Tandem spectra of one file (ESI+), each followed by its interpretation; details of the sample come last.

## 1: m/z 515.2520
513.2785  100
191.1443  99 "C13H19O+"
133.1018  86 "C10H13+"
137.0972  74 "C9H13O+"
305.1386  22 "C17H21O5+"
127.0397  18 "C6H7O3+"
107.0869  16 "C8H11+"
89.0607  14 "C4H9O2+"
177.1128  14 "C8H17O4+"
103.0396  13 "C4H7O3+"
145.0502  12 "C6H9O4+"
135.0815  12 "C9H11O+"
307.1524  11 "C17H23O5+"
192.1477  10
277.1010  10 "C22H13+"
151.1125  10 "C10H15O+"
173.1348  10 "C13H17+"
144.0779  10
209.1544  9 "C13H21O2+"
251.0819  8
134.1078  8
149.1352  7
233.0773  7
138.1016  7
240.1151  6
121.1031  6 "C9H13+"
221.1423  6
188.1045  6
ID: Likely formula C25H38O11 ([M+H]+, ion C25H39O11+). RT = 234 s.
Structure candidates for C25H38O11 [M+H]+, most likely first: 0.10 CC1=CC(=O)CC(C)(C)C1C=CC(C)OC1OC(CO)C(O)C(OC(=O)CC(C)(O)CC(=O)O)C1O (in silico); 0.04 CC1=CC(=O)CC(C)(C)C1C=CC(C)OC1OC(COC(=O)CC(C)(O)CC(=O)O)C(O)C(O)C1O (in silico); 0.86 none of these

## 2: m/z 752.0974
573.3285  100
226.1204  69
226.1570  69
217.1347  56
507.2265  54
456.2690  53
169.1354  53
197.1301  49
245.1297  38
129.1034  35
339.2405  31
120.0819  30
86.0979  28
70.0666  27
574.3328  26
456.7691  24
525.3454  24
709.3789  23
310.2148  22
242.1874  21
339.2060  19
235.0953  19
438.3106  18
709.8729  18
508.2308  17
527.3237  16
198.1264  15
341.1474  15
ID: By mass alone: 86.0979 C5H12N+, 70.0666 C4H8N+. RT = 253 s

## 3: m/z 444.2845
86.0978  100
189.1233  56
115.0881  43
131.1180  40
315.1483  39
233.0806  38 "C13H13O4+"
188.0701  34 "C11H10NO2+"
143.0823  33
132.1035  31
242.1507  28
171.1145  27
316.1311  22
120.0826  21
302.2093  21
225.1132  21 "C12H17O4+"
157.1337  20
181.0500  20 "C9H9O4+"
313.1925  20
208.0985  19 "C11H14NO3+"
143.1195  19
214.1558  12
87.1001  11
259.0862  11
205.0951  10
256.1606  10
270.1240  9
159.0894  9
185.1277  8
ID: Best ion formula, uncertain: C19H42NO10+. A better scan would help confirm this. RT = 198 s

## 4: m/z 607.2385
607.2399  100 "C28H40NaO13+ precursor"
365.1385  12 "C20H22NaO5+"
337.1104  12
291.1210  8
293.1361  7
307.1552  6
181.0494  6
249.1157  5 "C14H17O4+"
295.1559  5
267.1559  5 "C13H24NaO4+"
366.1393  4
338.1111  4
231.0668  4 "C13H11O4+"
167.0748  4
323.1515  3
297.1716  2
592.2095  2
351.1771  2 "C17H28NaO6+"
265.1452  2 "C15H21O4+"
312.1071  2
273.0981  2
367.1745  2
341.1368  2
182.0556  2
309.1645  2
137.0597  1
292.1306  1
337.0737  1
ID: Likely formula C28H40O13 ([M+Na]+, ion C28H40NaO13+). Another ion of the same compound would help confirm this. RT = 197 s

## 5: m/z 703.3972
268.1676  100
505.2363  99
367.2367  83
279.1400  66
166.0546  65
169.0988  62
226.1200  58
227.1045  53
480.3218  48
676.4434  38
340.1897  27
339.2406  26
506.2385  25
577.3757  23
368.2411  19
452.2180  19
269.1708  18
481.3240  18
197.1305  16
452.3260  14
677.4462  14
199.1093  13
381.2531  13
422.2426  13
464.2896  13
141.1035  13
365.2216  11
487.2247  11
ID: Unassigned. RT = 232 s

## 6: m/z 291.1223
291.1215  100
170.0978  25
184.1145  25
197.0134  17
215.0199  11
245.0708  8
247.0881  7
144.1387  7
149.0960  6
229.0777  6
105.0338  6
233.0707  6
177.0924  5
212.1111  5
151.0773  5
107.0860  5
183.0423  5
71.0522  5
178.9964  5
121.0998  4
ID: Best ion formula, uncertain: C14H20NaO5+. Another ion of the same compound would help confirm this. RT = 210 s

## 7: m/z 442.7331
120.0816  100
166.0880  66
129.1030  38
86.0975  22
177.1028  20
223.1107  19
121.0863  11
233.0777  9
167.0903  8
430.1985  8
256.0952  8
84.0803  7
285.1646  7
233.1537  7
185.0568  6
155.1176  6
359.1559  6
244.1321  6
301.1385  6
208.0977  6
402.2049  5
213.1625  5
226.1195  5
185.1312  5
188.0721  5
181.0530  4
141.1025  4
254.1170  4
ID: By mass alone: 86.0975 C5H12N+, 84.0803 C5H10N+. RT = 201 s

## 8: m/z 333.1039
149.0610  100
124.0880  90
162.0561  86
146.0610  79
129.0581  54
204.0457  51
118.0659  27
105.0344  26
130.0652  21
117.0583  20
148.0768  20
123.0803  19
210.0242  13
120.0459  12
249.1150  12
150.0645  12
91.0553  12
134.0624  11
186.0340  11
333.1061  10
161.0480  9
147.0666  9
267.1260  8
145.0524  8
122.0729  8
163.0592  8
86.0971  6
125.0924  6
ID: Candidate ion formulas, none certain: C11H17N4O8+ 0.18. By mass alone: 86.0971 C5H12N+. RT = 185 s

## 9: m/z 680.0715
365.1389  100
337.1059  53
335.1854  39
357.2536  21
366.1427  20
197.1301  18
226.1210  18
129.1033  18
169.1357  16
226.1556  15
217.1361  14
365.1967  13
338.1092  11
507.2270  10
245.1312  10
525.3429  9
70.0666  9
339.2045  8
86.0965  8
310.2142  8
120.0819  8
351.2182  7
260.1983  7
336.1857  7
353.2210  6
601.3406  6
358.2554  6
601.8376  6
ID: By mass alone: 86.0965 C5H12N+, 70.0666 C4H8N+. RT = 261 s

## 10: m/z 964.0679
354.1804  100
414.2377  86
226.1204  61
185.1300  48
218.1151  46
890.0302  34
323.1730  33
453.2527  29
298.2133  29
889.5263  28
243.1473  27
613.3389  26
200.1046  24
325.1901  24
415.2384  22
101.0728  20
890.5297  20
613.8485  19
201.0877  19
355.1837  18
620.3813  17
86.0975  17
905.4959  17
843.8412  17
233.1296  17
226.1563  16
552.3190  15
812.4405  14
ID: By mass alone: 101.0728 C4H9N2O+, 86.0975 C5H12N+. RT = 260 s

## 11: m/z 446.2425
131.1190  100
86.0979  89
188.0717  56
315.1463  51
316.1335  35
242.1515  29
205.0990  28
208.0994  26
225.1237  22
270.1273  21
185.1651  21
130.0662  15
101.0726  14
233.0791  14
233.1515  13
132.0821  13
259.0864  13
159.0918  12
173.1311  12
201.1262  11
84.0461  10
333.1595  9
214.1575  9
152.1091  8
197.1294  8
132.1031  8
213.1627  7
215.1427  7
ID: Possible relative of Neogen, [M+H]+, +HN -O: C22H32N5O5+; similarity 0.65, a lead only. By mass alone: 152.1091 C9H14NO+, 101.0726 C4H9N2O+, 86.0979 C5H12N+, 84.0461 C4H6NO+. RT = 200 s

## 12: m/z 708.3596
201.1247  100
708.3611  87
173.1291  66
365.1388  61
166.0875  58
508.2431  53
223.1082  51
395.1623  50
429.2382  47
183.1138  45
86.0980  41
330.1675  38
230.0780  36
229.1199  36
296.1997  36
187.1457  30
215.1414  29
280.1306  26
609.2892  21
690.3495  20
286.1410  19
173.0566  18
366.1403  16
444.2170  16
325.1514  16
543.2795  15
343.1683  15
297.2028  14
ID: Precursor loses H2O to 690.3495. By mass alone: 86.0980 C5H12N+. RT = 206 s

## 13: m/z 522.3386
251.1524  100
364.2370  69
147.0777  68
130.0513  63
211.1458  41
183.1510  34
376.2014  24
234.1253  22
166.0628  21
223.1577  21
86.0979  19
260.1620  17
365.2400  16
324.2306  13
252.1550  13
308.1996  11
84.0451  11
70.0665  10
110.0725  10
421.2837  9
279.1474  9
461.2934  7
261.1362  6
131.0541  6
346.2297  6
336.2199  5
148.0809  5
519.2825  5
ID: By mass alone: 86.0979 C5H12N+, 70.0665 C4H8N+. RT = 258 s

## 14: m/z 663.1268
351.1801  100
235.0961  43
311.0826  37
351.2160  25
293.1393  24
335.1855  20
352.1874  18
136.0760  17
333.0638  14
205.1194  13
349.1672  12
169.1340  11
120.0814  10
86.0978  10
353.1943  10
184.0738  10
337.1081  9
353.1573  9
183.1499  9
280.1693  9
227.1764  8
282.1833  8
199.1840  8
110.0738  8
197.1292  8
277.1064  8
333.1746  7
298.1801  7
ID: By mass alone: 86.0978 C5H12N+. RT = 233 s

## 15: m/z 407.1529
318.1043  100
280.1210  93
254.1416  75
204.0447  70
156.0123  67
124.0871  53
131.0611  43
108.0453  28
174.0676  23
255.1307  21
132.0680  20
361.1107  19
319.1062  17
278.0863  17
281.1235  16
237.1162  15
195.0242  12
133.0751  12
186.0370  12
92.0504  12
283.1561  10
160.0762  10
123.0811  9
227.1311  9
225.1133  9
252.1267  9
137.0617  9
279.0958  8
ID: Candidate ion formulas, none certain: C22H23N4O2S+ 0.08. Precursor loses C2H6O to 361.1107. RT = 204 s

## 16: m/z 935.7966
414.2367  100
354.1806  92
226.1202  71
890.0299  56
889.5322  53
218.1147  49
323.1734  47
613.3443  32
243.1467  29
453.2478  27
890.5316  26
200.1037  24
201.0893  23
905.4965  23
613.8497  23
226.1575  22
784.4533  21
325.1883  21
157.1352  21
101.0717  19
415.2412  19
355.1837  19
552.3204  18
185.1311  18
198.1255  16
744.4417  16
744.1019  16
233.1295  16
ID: By mass alone: 101.0717 C4H9N2O+. RT = 253 s

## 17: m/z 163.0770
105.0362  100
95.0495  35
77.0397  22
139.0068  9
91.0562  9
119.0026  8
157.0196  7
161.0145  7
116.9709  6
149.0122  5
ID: Composition C10H11O2+; not identified further. Much of the strong signal is not assigned to this ion. RT = 229 s

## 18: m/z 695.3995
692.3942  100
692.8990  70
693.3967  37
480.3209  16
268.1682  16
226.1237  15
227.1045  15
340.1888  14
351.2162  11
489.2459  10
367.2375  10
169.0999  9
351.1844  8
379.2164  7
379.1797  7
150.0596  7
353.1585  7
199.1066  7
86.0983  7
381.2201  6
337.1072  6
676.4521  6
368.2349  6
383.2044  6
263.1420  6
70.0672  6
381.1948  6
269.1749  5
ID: By mass alone: 86.0983 C5H12N+, 70.0672 C4H8N+. RT = 252 s

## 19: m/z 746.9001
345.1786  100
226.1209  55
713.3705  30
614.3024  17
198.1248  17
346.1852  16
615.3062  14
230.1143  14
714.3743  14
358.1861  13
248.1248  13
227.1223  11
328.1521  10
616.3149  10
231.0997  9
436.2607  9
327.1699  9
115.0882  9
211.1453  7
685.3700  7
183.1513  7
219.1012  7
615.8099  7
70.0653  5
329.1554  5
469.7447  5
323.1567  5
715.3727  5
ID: By mass alone: 115.0882 C5H11N2O+, 70.0653 C4H8N+. RT = 194 s

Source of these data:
Species: Homo sapiens
MS platform: maXis
Preparation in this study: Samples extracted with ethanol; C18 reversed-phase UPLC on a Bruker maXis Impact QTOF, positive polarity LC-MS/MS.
Material: oral cavity swab
Method: C18 RP-UPLC maXis Impact positive mode
Clinical group: healthy late preterm infant
